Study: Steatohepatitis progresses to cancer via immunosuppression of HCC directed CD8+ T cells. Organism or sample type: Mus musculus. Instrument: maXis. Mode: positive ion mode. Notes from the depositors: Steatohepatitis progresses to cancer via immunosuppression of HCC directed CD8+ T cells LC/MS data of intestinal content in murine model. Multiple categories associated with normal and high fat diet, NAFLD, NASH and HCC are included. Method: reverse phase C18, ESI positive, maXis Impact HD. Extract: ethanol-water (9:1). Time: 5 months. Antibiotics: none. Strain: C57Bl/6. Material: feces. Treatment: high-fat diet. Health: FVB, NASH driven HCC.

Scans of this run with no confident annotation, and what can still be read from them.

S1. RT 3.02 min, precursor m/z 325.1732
86.097 10 C5H12N+
120.080 15 C8H10N+
135.042 10 C8H7O2+ loss of C8H18N2O3
136.076 29 C8H10NO+ loss of C8H15NO4
161.098 9
164.070 91 C9H10NO2+ loss of C7H15NO3
165.073 21
173.092 13 C7H13N2O3+ loss of C9H12O2
181.087 9
182.081 100 C9H12NO3+ loss of C7H13NO2
183.083 23
187.107 17 C8H15N2O3+ loss of C8H10O2
211.109 16 C15H15O+ loss of CH10N2O4
221.043 9
237.083 9 C11H13N2O4+ loss of C5H12O
239.106 13
249.090 13
269.187 9 C14H25N2O3+ loss of C2O2
278.137 12 C15H20NO4+ loss of CH5NO
309.093 12
309.139 11
325.170 10 C16H25N2O5+ (precursor)
Ion formula probably C16H25N2O5+. This ion alone may not settle the call. (p = 0.55)

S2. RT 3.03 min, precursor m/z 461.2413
86.098 12
116.073 11
120.069 5
157.095 22 C7H13N2O2+
169.134 6
205.102 14 C13H17S+
227.144 6 C13H23OS+
229.108 5
229.153 100 C11H21N2O3+
230.154 16
233.096 5
235.080 5
263.134 8
299.118 7
359.713 5
397.185 7 C18H29N4O4S+ loss of C2H8O2
436.681 5
438.158 8
444.081 7
458.225 6
459.262 21
461.244 35 C20H37N4O6S+ (precursor)
C20H37N4O6S+; most likely C20H36N4O6S as [M+H]+. No structure assigned. Class: Carboxylic acids and derivatives. This scan alone may not settle the call. (p = 0.88)

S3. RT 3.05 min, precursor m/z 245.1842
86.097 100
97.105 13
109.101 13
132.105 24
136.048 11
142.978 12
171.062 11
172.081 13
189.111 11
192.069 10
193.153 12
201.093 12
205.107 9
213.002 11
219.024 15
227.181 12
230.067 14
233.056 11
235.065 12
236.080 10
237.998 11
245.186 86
The ion is C12H25N2O3+. This scan alone may not settle the call.

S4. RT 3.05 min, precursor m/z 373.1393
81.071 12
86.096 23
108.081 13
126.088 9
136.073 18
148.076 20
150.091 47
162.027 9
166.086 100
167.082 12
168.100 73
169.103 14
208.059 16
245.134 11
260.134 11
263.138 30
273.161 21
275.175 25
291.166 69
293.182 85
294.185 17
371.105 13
Losses from the precursor: SO3 to 293.182. Fragments with one fitting formula: 108.081 C7H10N+, 86.096 C5H12N+, 81.071 C6H9+. Possible markers: 86.096 (leucine or isoleucine immonium).

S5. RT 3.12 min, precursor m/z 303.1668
86.097 9 C5H12N+
107.050 9
124.074 34 C7H10NO+ loss of C10H13NO2
125.076 12
132.100 9 C6H14NO2+ loss of C11H9NO
133.065 19 C9H9O+ loss of C8H14N2O2
155.084 9 C12H11+ loss of C5H12N2O3
163.038 11 C9H7O3+ loss of C8H16N2
173.110 6
180.100 100 C10H14NO2+ loss of C7H9NO
181.102 21
189.103 13
191.105 10 C12H15O2+ loss of C5H8N2O
196.156 7
205.158 7 C14H21O+ loss of C3H2N2O2
229.081 11
231.134 8 C15H19O2+ loss of C2H4N2O
239.103 8 C16H15O2+ loss of CH8N2O
268.153 6
272.168 7
301.156 9
303.167 28 C17H23N2O3+ (precursor)
Ion formula probably C17H23N2O3+. This scan alone may not settle the call. (p = 0.74)

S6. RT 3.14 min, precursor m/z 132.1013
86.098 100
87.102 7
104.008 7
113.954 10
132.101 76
The ion is C6H14NO2+.

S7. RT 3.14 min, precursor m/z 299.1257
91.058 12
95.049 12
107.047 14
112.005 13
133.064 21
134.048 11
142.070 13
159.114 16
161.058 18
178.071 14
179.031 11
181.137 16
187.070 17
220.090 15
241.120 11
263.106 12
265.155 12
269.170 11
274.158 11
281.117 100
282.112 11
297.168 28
Ion formula probably C18H19O4+.

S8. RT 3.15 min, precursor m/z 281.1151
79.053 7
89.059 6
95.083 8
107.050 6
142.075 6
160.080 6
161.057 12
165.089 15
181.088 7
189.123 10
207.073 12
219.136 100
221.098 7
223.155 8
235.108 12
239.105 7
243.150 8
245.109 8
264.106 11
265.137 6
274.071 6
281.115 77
Ion formula probably C18H17O3+. This scan alone may not settle the call. Much of the strong signal is not assigned to this ion.

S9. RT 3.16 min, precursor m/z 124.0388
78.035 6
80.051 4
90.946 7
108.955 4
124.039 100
Ion formula probably C6H6NO2+.

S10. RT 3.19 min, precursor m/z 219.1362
121.018 2
135.061 3
144.990 3
149.096 2 C10H13O+ loss of C4H6O
157.063 2 C11H9O+ loss of C3H10O
164.081 11
168.075 2
177.092 18 C11H13O2+ loss of C3H6
178.095 4
186.095 3
191.104 7 C12H15O2+ loss of C2H4
191.148 3
192.142 4
196.055 2
197.055 3
200.086 3
202.063 2
204.117 2
207.063 2
207.135 3
217.085 3
219.136 100 C14H19O2+ (precursor)
The ion is C14H19O2+. This scan alone may not settle the call. (p = 0.97)

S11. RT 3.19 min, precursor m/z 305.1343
120.081 4
122.088 4
124.076 23
125.060 5 C7H9O2+ loss of C8H13NaO3
125.080 7
133.063 4
173.094 6
179.112 4
180.099 88
190.027 5
197.098 5
205.067 6
206.165 4
207.016 5
218.090 8
220.112 5
241.201 4
254.140 6
285.115 4
287.185 4
303.172 25
305.135 100 C15H22NaO5+ (precursor)
Ion formula probably C15H22NaO5+. This ion alone may not settle the call. (p = 0.72)

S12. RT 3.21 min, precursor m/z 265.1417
76.023 8
102.093 10
130.051 9
143.089 10
145.063 11 C10H9O+ loss of C5H12O3
163.073 32 C10H11O2+ loss of C5H10O2
164.084 21
177.091 19 C11H13O2+ loss of C4H8O2
178.098 32
179.024 10
179.112 13
181.088 9
202.047 9
205.119 13
210.046 10
214.070 8
219.135 100 C14H19O2+ loss of CH2O2
220.139 14
223.074 13
229.130 11
242.117 11
265.142 12 C15H21O4+ (precursor)
Ion formula probably C15H21O4+. (p = 0.66)

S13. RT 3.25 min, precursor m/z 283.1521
115.055 12 C9H7+ loss of C6H16O5
126.089 9
137.058 11 C8H9O2+ loss of C7H14O3
147.118 11
149.095 15 C10H13O+ loss of C5H10O4
157.053 11
157.121 16 C9H17O2+ loss of C6H6O3
160.087 9
161.094 10 C11H13O+ loss of C4H10O4
177.089 29 C11H13O2+ loss of C4H10O3
178.097 27
181.027 9
189.129 25
191.174 8
210.095 10
210.120 9
219.136 100 C14H19O2+ loss of CH2O2 + H2O
220.149 13
221.225 9
237.133 8
247.168 15
263.164 11
The ion is C15H23O5+. This scan alone may not settle the call. (p = 0.93)

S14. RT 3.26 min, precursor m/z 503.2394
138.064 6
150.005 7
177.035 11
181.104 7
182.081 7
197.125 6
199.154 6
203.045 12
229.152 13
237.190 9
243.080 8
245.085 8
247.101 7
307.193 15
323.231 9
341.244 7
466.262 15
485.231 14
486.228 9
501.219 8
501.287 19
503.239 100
Ion formula probably C26H40NaO6S+. This ion alone may not settle the call.

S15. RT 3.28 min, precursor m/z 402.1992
86.096 13 C5H12N+
107.050 8
112.074 29 C6H10NO+
116.072 17
120.087 14
140.070 100 C7H10NO2+
141.074 7
158.122 8
169.059 8 C7H9N2O3+
180.098 10 C5H14N3O4+
219.133 11 C9H19N2O4+ loss of C12H9NO
236.061 9
259.144 9
274.144 8 C16H20NO3+ loss of C5H8N2O2
287.135 26 C16H19N2O3+ loss of C5H9NO2
288.141 8
343.066 10
365.211 7
370.222 9
382.218 7
388.189 8
400.196 13
C21H28N3O5+; most likely C21H27N3O5 as [M+H]+. No structure assigned. This scan alone may not settle the call. (p = 0.75)

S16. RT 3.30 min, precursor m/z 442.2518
86.097 14 C5H12N+
115.076 11 C6H11O2+
116.072 61 C5H10NO2+
167.154 9 C10H19N2+
169.085 10 C9H13O3+
183.116 9 C14H15+
200.128 47 C10H18NO3+
211.146 9 C16H19+
213.118 9
215.139 47
228.122 56 C11H18NO4+
229.148 16
245.186 10
309.092 11
311.154 11
327.189 100 C16H27N2O5+ loss of C5H9NO2
362.226 11
422.229 9
439.216 8
440.226 18
440.293 24
442.253 22 C21H36N3O7+ (precursor)
[M+H]+ of C21H35N3O7; a weak lead is COC(=O)CCC(=O)NC(CC(C)C)C(=O)NC(C(=O)N1CCCC1C(=O)O)C(C)C or something close to it. Class: Carboxylic acids and derivatives. This scan alone may not settle the call. (p = 0.51).
Candidates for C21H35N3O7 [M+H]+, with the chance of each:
- COC(=O)CCC(=O)NC(CC(C)C)C(=O)NC(C(=O)N1CCCC1C(=O)O)C(C)C 0.09
- CC(C)CC(NC(=O)CCCC(=O)O)C(=O)NC(C(=O)N1CCCC1C(=O)O)C(C)C (in silico) 0.03
- other 0.88

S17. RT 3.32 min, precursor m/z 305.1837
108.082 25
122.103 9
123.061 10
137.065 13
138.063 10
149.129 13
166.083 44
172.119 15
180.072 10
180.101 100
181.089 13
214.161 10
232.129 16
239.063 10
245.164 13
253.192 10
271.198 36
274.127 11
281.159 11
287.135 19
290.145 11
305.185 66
Ion formula probably C17H25N2O3+. This scan alone may not settle the call.

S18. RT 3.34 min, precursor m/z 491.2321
104.054 24 C4H10NS+
119.079 27 C4H11N2O2+
120.082 41 C5H14NS+
145.060 44 C5H9N2O3+
193.082 21 C6H13N2O5+
201.101 32 C12H13N2O+
229.098 24
235.113 18
263.137 24 C14H19N2O3+
265.155 15
313.176 22
323.138 17
373.219 16
376.167 66
377.172 17
378.158 16
391.236 17 C22H35N2O2S+ loss of C2N2O3
453.228 16
488.283 17
489.260 17
489.321 18
491.232 100 C24H35N4O5S+ (precursor)
Ion formula probably C24H35N4O5S+. This scan alone may not settle the call. (p = 0.78).
Candidates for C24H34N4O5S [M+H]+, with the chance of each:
- CSCCC(N)C(=O)N1CCCC1C(=O)NC(Cc1ccccc1)C(=O)N1CCCC1C(=O)O (in silico) 0.08
- CSCCC(NC(=O)C1CCCN1)C(=O)NC(Cc1ccccc1)C(=O)N1CCCC1C(=O)O (in silico) 0.03
- other 0.89

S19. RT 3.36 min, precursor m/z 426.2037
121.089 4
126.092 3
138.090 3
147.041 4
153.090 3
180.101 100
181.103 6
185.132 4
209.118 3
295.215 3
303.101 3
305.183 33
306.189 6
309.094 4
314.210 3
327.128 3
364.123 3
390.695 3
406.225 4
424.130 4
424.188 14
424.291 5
Ranked ion formulas (unconfirmed): C23H28N3O5+ 0.20.

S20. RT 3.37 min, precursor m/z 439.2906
86.097 11 C5H12N+
116.073 8
183.149 14 C10H19N2O+
200.130 8
211.141 42 C11H19N2O2+
215.138 15 C10H19N2O3+
228.125 5
229.154 15 C11H21N2O3+
321.141 6
324.225 38 C17H30N3O3+ loss of C5H9NO2
325.196 5 C18H29O5+ loss of C4H10N4
325.229 8
326.205 22 C16H28N3O4+ loss of C6H11NO
327.192 13
401.242 6
419.100 6
420.187 6
421.279 7 C22H37N4O4+ loss of H2O
437.148 8
437.225 9
437.256 9
439.290 100 C22H39N4O5+ (precursor)
C22H39N4O5+; most likely C22H38N4O5 as [M+H]+. No structure assigned. Class: Polypeptides. This scan alone may not settle the call. (p = 0.92).
Candidates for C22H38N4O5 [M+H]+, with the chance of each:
- CCC(C)C(N)C(=O)N1CCCC1C(=O)NC(CC(C)C)C(=O)N1CCCC1C(=O)O (in silico) 0.04
- CC(C)CC(N)C(=O)N1CCCC1C(=O)NC(CC(C)C)C(=O)N1CCCC1C(=O)O (in silico) 0.04
- CCC(C)C(NC(=O)C1CCCN1C(=O)C(N)CC(C)C)C(=O)N1CCCC1C(=O)O (in silico) 0.03
- other 0.89

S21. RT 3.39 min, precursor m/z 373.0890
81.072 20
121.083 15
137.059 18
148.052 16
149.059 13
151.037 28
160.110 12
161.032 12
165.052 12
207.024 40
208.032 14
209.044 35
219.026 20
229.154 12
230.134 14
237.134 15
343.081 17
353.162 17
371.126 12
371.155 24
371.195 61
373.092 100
Ion formula probably C19H17O8+. This scan alone may not settle the call.

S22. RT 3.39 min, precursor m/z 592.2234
126.022 12 C2H8NO3S+
197.100 10
209.130 100 C16H17+
210.137 13
227.148 8
333.219 15
334.218 9
343.162 7
344.173 8 C13H30NO7S+
351.232 16
458.242 8
459.239 10 C23H39O7S+ loss of C3H3NO3S
476.196 10
476.247 68
477.249 28
494.255 76 C26H40NO6S+ loss of H2O4S
495.257 20
512.268 28 C26H42NO7S+ loss of SO3
513.268 14 C26H41O10+ loss of HNS2
515.303 10
589.300 11
592.218 11 C26H42NO10S2+ (precursor)
Ion formula probably C26H42NO10S2+. This scan alone may not settle the call. (p = 0.66)
